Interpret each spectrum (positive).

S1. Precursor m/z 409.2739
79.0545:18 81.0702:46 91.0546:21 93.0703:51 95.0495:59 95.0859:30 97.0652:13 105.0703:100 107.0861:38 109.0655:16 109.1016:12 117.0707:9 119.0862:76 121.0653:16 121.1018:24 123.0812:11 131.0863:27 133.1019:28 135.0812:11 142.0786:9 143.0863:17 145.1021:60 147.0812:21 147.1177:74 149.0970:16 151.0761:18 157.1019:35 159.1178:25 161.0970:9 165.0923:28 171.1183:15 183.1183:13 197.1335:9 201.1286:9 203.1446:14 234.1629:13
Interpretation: Low-mass fragments fit 109.1016 C8H13+, 105.0703 C8H9+, 97.0652 C6H9O+, 95.0859 C7H11+, 95.0495 C6H7O+, 93.0703 C7H9+, 91.0546 C7H7+, 81.0702 C6H9+, 79.0545 C6H7+. Commonly read as 91.0546 (benzyl or tropylium), though other structures fit. No formula scored well. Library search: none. Observed at 10.6 min.

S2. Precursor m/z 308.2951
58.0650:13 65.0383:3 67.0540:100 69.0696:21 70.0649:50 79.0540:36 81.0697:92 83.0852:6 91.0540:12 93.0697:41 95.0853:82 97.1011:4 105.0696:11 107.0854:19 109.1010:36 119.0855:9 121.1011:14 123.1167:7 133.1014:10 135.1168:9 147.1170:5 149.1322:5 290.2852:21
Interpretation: A weak lead: SPB 20:3;O, C20H37NO, [M+H]+. Observed at 10.6 min.
Peaks:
- 149.1322 C11H17+
- 147.1170 C11H15+
- 135.1168 C10H15+
- 133.1014 C10H13+
- 123.1167 C9H15+
- 121.1011 C9H13+
- 119.0855 C9H11+
- 109.1010 C8H13+
- 107.0854 C8H11+
- 105.0696 C8H9+
- 95.0853 C7H11+
- 93.0697 C7H9+
- 91.0540 C7H7+
- 83.0852 C6H11+
- 81.0697 C6H9+
- 79.0540 C6H7+
- 70.0649 C4H8N+
- 69.0696 C5H9+
- 67.0540 C5H7+
- 58.0650 C3H8N+

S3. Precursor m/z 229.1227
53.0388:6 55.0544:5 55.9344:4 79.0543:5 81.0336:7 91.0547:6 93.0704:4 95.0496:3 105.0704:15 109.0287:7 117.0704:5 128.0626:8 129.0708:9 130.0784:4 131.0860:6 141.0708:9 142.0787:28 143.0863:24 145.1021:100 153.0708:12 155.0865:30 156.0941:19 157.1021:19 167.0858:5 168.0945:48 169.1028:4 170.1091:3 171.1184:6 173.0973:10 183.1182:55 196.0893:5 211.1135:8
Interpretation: Ion formula probably C15H17O2+. This ion alone may not settle the call. Observed at 10.7 min.

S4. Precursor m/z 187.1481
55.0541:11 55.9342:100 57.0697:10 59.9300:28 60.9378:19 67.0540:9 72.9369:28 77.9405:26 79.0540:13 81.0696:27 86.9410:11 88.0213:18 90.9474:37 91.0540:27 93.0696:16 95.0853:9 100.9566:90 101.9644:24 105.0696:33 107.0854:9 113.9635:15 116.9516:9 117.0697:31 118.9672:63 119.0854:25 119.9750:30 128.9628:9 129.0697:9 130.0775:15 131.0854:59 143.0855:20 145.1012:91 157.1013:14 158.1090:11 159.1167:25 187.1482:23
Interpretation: The ion is C14H19+. This scan alone may not settle the call. Much of the strong signal is not assigned to this ion. Observed at 10.9 min.

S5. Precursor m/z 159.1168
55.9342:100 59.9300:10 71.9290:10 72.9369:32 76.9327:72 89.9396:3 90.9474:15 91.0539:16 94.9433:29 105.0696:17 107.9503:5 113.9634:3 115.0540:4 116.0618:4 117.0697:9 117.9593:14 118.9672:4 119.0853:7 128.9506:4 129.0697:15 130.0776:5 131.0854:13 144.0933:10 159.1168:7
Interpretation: The ion is C12H15+. May be an in-source fragment. Much of the strong signal is not assigned to this ion. Observed at 11.0 min.

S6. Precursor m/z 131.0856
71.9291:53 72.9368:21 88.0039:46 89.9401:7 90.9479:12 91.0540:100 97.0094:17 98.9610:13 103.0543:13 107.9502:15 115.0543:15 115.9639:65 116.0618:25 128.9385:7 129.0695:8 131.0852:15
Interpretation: The ion is C10H11+. Much of the strong signal is not assigned to this ion. Observed at 11.0 min.

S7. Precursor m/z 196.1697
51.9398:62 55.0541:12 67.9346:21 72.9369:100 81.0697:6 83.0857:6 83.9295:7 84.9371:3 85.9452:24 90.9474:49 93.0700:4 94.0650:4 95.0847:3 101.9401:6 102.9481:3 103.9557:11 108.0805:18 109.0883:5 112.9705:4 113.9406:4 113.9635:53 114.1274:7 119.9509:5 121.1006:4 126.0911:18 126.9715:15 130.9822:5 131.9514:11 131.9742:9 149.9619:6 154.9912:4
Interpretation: Ion formula probably C12H22NO+. Much of the strong signal is not assigned to this ion. Observed at 11.1 min.

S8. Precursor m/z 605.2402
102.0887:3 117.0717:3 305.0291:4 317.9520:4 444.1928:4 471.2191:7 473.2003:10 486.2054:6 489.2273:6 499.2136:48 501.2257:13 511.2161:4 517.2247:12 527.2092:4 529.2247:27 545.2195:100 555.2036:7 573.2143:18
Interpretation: Ion formula probably C35H33N4O6+. Observed at 11.1 min.

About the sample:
Source: Piper
Mass spectrometer: Orbitrap ID-X
Preparation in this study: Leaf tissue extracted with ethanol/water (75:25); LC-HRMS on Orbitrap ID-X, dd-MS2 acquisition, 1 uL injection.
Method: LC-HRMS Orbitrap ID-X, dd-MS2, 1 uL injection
Material: leaf
Extract: ethanol/water 75:25
Dataset: Piper Plants LC-HRMS Screening
MassIVE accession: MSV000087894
